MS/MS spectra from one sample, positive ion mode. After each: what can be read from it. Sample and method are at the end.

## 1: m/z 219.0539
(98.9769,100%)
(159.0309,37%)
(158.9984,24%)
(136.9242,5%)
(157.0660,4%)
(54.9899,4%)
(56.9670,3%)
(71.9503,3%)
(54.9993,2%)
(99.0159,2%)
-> Likely metal adduct ion. Confidence 0.60. Retention 1081 s.

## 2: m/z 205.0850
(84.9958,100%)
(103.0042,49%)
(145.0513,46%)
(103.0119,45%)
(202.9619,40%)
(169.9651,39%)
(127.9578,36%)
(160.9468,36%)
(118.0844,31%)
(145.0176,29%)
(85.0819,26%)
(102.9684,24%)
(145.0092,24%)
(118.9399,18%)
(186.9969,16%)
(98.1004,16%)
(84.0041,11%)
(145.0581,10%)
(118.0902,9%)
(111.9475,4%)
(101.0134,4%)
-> Likely calcium adduct ion: CaC6H17N2O3+. This scan alone may not settle the call. Confidence 0.72. Retention 1088 s.

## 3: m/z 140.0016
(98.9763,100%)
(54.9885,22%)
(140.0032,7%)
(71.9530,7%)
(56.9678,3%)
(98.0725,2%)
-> Likely inorganic or metal-containing ion. Confidence 0.80. Retention 1096 s.

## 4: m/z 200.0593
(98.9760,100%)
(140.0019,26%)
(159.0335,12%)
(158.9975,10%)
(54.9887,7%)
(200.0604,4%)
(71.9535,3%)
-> Likely calcium adduct ion: CaC7H14NO3+. Confidence 0.58. Retention 1091 s.

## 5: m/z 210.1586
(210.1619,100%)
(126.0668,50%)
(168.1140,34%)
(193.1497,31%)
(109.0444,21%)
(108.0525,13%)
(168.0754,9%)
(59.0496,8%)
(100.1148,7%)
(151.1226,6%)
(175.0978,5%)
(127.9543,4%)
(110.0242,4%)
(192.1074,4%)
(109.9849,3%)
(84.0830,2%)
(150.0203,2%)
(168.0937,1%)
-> Fragments with one fitting formula: 151.1226 C9H15N2+, 59.0496 C3H7O+. Formula: undetermined. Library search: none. Retention 1089 s.

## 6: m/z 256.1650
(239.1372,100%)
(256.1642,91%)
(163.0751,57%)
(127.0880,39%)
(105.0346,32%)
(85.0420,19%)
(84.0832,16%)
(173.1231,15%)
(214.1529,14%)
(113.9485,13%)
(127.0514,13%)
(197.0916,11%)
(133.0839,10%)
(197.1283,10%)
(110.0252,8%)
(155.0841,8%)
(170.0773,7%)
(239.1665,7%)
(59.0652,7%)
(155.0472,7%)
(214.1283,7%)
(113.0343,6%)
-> Neutral losses: C3H9N to 197.0916. Tentative composition C12H22N3O3+. This scan alone may not settle the call. Retention 1079 s.

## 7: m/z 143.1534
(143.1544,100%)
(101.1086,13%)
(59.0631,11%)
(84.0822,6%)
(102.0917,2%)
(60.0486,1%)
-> Tentative composition C8H19N2+. This spectrum alone may not be enough to confirm it. Retention 1083 s.

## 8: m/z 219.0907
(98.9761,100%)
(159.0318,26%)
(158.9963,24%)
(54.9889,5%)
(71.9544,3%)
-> Likely metal adduct ion. Confidence 0.71. Retention 1092 s.

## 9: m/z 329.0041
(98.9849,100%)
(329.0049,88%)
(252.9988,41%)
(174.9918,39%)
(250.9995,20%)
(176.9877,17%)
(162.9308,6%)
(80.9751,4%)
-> C10H14KN2O4S2+; most likely C10H14N2O4S2 as [M+K]+. No structure assigned. This scan alone may not settle the call. Confidence 0.78. Retention 1087 s.

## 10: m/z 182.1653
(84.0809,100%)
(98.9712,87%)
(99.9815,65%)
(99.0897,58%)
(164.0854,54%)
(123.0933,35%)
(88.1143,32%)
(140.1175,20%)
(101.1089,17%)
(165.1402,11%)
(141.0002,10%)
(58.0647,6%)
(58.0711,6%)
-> Neutral losses: NH3 to 165.1402, C3H9N to 123.0933. Fragments with one fitting formula: 84.0809 C5H10N+, 58.0647 C3H8N+. Commonly read as 84.0809 (lysine or pipecolate immonium), though other structures fit. Formula: undetermined. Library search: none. Retention 1091 s.

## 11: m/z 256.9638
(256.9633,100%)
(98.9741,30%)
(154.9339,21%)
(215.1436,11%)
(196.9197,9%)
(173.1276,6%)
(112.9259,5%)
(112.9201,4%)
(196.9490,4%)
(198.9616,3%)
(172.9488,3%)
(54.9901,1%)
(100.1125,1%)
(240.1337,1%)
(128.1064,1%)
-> Likely inorganic or metal-containing ion. Confidence 0.80. Retention 1084 s.

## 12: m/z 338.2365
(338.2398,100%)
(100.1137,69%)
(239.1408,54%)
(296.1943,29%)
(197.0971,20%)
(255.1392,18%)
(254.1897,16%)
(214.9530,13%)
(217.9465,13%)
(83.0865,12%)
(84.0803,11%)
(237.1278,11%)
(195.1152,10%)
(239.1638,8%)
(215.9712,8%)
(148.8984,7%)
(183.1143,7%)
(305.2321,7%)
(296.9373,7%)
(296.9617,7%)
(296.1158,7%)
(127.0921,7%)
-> Fragments with one fitting formula: 84.0803 C5H10N+, 83.0865 C6H11+. Commonly read as 84.0803 (lysine or pipecolate immonium), though other structures fit. Formula: undetermined. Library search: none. Retention 1092 s.

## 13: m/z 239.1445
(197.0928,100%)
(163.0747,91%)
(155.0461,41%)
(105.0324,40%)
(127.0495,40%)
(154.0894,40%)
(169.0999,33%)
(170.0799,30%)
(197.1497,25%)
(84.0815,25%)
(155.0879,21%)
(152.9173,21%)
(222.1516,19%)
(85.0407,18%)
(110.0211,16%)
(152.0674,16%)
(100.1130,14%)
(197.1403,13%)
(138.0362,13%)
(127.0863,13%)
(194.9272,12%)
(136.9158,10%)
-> Fragments with one fitting formula: 100.1130 C6H14N+. Formula: undetermined. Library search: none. Retention 1079 s.

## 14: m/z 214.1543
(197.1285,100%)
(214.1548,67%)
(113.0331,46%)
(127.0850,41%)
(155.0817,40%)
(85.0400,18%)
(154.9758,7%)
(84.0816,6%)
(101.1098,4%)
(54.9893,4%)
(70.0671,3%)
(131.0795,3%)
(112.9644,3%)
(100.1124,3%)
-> Neutral losses: NH3 to 197.1285, C3H9N to 155.0817. C10H20N3O2+; most likely C10H19N3O2 as [M+H]+. No structure assigned. This scan alone may not settle the call. Confidence 0.76. Retention 1101 s.

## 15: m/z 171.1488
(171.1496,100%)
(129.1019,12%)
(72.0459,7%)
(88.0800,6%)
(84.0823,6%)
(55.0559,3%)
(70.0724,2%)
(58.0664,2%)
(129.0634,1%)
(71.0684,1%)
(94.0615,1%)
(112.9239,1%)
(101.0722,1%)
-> Neutral losses: C3H6 to 129.1019. Tentative composition C9H19N2O+. Retention 1101 s.

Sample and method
Organism: Homo sapiens
Material: plasma
Method: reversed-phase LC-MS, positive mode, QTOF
Clinical group: scleroderma, low risk of PAH
Treatment: rest
Title: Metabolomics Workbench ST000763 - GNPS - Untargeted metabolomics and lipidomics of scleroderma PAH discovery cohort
